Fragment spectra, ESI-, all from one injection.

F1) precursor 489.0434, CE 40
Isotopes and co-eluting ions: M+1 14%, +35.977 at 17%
#1 m=78.9594 i=43 O3P-
#2 m=96.9700 i=100 H2O4P-
#3 m=107.9738 i=3
#4 m=116.9411 i=3
#5 m=138.9808 i=7 C2H4O5P-
#6 m=198.9197 i=3
#7 m=229.0124 i=12 C5H10O8P-
#8 m=259.0237 i=26 C6H12O9P-
#9 m=316.8397 i=4
#10 m=334.8516 i=5
Annotation: Best ion formula, uncertain: C11H23O17P2-. Another ion of the same compound would help confirm this. tR 70 s.

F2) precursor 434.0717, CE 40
#1 m=78.9594 i=74 O3P-
#2 m=96.9699 i=100 H2O4P-
#3 m=194.9470 i=8
#4 m=198.9188 i=34
#5 m=216.9288 i=16
#6 m=286.9287 i=6
#7 m=300.8671 i=33
#8 m=302.2780 i=9
#9 m=318.8776 i=55
#10 m=336.8877 i=13
Annotation: Best ion formula, uncertain: C12H21NO14P-. This scan alone may not settle the call. The spectrum may be mixed. tR 70 s.

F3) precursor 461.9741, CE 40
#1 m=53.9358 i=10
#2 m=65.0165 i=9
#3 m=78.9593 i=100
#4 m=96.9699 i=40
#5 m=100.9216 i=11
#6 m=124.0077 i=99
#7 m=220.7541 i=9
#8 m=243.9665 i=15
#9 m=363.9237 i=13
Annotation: Reads as inorganic or metal-containing ion. The spectrum may be mixed. tR 70 s.

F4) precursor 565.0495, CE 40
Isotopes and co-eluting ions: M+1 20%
#1 m=78.9593 i=100 O3P-
#2 m=96.9700 i=32 H2O4P-
#3 m=124.0077 i=76
#4 m=128.0356 i=7 C5H6NO3-
#5 m=146.0465 i=16 C5H8NO4-
#6 m=158.9254 i=14
#7 m=241.0141 i=7
#8 m=271.0050 i=10 C9H9N2O4P2-
#9 m=323.0295 i=53 C9H12N2O9P-
#10 m=565.0483 i=23 precursor
Annotation: Likely Uridine diphosphate glucose, O=c1nc(O)ccn1C1OC(COP(=O)(O)OP(=O)(O)OC2OC(CO)C(O)C(O)C2O)C(O)C1O or a close isomer (C15H24N2O17P2, [M-H]-). Class: Pyrimidine nucleotides. tR 72 s.
Structure candidates for C15H24N2O17P2 [M-H]-, most likely first: Uridine diphosphate glucose, O=c1nc(O)ccn1C1OC(COP(=O)(O)OP(=O)(O)OC2OC(CO)C(O)C(O)C2O)C(O)C1O 0.81; other 0.19

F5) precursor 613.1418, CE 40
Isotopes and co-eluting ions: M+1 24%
#1 m=78.9593 i=80 O3P-
#2 m=79.9574 i=8
#3 m=92.9282 i=4
#4 m=96.9700 i=34 H2O4P-
#5 m=124.0078 i=100
#6 m=271.0049 i=4
#7 m=286.9783 i=4
#8 m=322.0450 i=70 C9H13N3O8P-
#9 m=389.3502 i=3
Annotation: Tentatively CMP-N-acetyl-beta-neuraminate, CC(=O)NC1C(O)CC(OP(=O)(O)OCC2OC(n3ccc(N)nc3=O)C(O)C2O)(C(=O)O)OC1C(O)C(O)CO (C20H31N4O16P, [M-H]-). Class: Pyrimidine nucleotides. tR 72 s.
Structure candidates for C20H31N4O16P [M-H]-, most likely first: CMP-N-acetyl-beta-neuraminate, CC(=O)NC1C(O)CC(OP(=O)(O)OCC2OC(n3ccc(N)nc3=O)C(O)C2O)(C(=O)O)OC1C(O)C(O)CO 0.63; Phospohnate analogues of CMP-Neu5Ac, CC(=O)NC1C(O)CC(OP(=O)(O)OCC2OC(n3ccc(=N)nc3O)C(O)C2O)(C2OO2)OC1C(O)C(O)CO 0.05; CC(=O)NC1C(O)CC(O)(C(=O)O)OC1C(O)C(O)COP(=O)(O)OCC1OC(n2ccc(N)nc2=O)C(O)C1O 0.03; other 0.29

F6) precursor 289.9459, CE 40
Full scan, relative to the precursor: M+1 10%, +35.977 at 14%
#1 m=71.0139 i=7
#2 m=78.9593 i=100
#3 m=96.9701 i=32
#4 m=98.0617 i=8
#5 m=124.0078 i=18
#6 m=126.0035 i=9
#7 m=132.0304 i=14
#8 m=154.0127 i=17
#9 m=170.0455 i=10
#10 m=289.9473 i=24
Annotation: No confident match or formula. tR 72 s.

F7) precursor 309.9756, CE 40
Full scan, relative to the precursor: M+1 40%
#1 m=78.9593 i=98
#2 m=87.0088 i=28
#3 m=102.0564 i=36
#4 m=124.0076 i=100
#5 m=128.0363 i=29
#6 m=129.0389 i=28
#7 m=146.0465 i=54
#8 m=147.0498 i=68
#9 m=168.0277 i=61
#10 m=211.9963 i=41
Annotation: Not annotated. tR 72 s.

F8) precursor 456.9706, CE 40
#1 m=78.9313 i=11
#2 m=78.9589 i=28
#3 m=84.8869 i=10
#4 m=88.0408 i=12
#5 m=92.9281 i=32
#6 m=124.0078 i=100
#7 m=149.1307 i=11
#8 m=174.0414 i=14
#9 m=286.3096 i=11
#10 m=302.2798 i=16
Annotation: No annotation. tR 73 s.

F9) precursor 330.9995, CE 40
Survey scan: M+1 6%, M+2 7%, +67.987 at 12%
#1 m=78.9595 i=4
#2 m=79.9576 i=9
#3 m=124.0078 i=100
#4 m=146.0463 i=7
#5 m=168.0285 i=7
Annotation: Formula candidates: C12H12ClN2O3S2- (score 0.10, explains 76%). tR 73 s.

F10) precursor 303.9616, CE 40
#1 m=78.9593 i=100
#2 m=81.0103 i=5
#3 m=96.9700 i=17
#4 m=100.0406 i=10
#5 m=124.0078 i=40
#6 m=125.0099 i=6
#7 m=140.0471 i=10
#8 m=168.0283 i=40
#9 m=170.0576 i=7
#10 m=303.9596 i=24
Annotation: Not annotated. The spectrum may be mixed. tR 74 s.

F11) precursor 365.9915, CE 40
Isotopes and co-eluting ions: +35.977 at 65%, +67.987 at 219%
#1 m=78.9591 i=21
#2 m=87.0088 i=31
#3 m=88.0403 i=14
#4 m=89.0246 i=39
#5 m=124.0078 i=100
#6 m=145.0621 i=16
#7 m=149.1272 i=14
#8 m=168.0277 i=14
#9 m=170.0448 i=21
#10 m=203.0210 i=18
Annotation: No annotation. tR 75 s.

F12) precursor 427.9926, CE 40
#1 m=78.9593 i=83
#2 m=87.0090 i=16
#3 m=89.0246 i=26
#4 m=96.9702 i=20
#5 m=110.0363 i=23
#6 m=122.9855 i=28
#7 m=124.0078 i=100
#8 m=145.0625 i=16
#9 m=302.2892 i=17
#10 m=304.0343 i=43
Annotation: No confident match or formula. The spectrum may be mixed. tR 75 s.

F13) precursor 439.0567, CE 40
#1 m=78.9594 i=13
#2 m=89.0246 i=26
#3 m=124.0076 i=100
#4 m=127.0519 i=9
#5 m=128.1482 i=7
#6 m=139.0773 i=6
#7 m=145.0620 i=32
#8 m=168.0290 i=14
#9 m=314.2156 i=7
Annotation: Unassigned. The spectrum may be mixed. tR 75 s.

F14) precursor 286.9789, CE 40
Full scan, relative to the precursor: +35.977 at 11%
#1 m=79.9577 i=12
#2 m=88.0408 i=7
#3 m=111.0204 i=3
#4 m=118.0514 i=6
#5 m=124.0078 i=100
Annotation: Unknown. tR 77 s.

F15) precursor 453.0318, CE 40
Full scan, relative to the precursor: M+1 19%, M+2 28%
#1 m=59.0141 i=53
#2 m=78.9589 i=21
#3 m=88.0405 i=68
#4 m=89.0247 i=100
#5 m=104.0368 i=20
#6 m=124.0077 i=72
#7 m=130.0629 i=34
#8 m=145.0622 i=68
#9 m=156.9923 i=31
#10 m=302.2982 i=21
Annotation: Formula candidates: C13H18N4O8PS2- (score 0.24, explains 82%); C12H14N4O13P- (score 0.12, explains 77%). tR 77 s.

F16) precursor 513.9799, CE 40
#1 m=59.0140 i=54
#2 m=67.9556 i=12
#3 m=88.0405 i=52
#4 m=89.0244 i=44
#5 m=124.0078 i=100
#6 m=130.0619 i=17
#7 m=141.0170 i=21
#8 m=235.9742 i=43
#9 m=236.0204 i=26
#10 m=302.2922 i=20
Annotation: Not annotated. The spectrum may be mixed. tR 77 s.

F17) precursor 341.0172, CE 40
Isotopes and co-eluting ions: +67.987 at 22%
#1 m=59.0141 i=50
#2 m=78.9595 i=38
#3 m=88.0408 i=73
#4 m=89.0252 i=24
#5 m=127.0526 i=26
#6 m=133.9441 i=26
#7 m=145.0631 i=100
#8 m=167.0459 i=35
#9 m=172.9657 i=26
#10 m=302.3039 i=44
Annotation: No annotation. tR 77 s.

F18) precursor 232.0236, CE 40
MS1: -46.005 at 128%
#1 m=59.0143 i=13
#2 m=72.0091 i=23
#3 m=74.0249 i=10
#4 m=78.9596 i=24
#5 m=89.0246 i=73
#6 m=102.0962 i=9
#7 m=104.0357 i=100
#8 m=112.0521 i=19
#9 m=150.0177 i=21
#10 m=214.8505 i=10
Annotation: Formula candidates: C4H11NO8P- (score 0.81, explains 75%). Under C4H11NO8P-: assigned ions: 104.0357 C3H6NO3-, 89.0246 C3H5O3-, 78.9596 O3P-, 74.0249 C2H4NO2-, 72.0091 C2H2NO2-, 59.0143 C2H3O2-. tR 78 s.

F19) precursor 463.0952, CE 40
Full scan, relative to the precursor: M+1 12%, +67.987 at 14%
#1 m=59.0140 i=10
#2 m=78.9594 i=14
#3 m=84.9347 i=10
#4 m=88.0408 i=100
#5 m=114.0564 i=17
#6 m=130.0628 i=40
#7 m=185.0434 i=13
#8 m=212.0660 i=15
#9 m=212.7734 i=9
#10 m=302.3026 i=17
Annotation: No confident match or formula. tR 82 s.

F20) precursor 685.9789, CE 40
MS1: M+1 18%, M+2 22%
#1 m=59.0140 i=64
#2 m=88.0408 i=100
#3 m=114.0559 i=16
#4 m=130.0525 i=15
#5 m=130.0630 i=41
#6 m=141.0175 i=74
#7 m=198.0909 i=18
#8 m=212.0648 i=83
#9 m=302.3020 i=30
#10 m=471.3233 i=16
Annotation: No annotation. tR 83 s.

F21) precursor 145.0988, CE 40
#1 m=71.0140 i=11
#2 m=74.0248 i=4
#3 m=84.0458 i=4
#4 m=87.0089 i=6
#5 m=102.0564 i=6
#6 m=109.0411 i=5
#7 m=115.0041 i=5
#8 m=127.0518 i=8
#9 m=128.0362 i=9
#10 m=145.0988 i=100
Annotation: Ion C6H13N2O2-, likely [M-H]- of C6H14N2O2; structure open. The spectrum may be mixed. tR 84 s.

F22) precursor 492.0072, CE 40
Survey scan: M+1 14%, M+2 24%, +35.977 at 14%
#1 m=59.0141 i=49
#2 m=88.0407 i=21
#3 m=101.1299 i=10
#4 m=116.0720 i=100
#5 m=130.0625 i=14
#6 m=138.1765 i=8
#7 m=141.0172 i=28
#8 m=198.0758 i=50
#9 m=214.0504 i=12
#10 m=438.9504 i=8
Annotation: Not annotated. tR 85 s.

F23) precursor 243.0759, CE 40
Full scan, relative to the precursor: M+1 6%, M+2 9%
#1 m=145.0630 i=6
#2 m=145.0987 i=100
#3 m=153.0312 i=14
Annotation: Formula candidates: C6H16N2O6P- (score 0.84, explains 72%). If right, neutral C6H17N2O6P, [M-H]-. Under C6H16N2O6P-: fragments: 153.0312 C6H5N2O3-, 145.0987 C6H13N2O2-, 145.0630 C5H9N2O3-. Losses from the precursor: H3PO4 to 145.0987. tR 86 s.

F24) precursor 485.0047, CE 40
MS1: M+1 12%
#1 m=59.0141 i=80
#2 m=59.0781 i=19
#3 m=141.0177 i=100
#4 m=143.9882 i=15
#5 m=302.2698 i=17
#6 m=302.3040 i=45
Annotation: Reads as salt cluster ion (C10H18O14PNa4-). tR 87 s.

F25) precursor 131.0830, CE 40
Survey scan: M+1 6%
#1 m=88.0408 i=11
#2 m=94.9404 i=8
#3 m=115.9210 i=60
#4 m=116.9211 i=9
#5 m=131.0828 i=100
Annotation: Best ion formula, uncertain: C5H11N2O2-. tR 88 s.

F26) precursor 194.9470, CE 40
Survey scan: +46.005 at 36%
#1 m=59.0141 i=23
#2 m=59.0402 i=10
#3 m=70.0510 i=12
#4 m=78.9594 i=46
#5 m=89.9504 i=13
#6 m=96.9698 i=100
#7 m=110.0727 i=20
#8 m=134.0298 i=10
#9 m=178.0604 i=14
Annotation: Reads as salt cluster ion (C2H5O6PK-). tR 89 s.

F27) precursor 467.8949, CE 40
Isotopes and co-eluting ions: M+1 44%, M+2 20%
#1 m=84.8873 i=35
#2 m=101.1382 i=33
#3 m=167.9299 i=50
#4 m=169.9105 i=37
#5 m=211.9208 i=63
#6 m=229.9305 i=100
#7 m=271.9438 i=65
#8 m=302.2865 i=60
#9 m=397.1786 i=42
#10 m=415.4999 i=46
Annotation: Reads as inorganic or metal-containing ion. tR 90 s.

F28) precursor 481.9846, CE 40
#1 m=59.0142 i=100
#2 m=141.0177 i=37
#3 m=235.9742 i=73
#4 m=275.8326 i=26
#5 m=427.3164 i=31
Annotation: Reads as salt cluster ion (C10H17NO12PNa3K-). This scan alone may not settle the call. tR 90 s.

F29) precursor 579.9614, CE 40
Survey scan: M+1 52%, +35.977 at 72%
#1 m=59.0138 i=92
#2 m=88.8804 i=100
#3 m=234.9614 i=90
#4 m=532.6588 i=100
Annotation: Reads as inorganic or metal-containing ion. tR 90 s.

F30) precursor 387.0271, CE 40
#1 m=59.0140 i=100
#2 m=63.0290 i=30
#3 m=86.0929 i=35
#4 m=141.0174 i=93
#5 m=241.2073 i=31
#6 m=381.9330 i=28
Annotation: Reads as salt cluster ion (C10H15O10Na4-). This scan alone may not settle the call. tR 91 s.

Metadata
Sample origin: Mus musculus
MS platform: Thermo Q Exactive HF hybrid Orbitrap
Preparation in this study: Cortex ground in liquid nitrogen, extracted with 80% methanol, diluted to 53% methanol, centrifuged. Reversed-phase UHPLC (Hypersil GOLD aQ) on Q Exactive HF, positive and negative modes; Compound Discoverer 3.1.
Material: anterior cingulate cortex
Genotype: Shank3b knockout
Run details: sample source: Anterior Cingulate Cortex; chromatography: Reversed phase; Thermo Hypersil GOLD aQ (100 x 2.1mm,1.9um)
Study: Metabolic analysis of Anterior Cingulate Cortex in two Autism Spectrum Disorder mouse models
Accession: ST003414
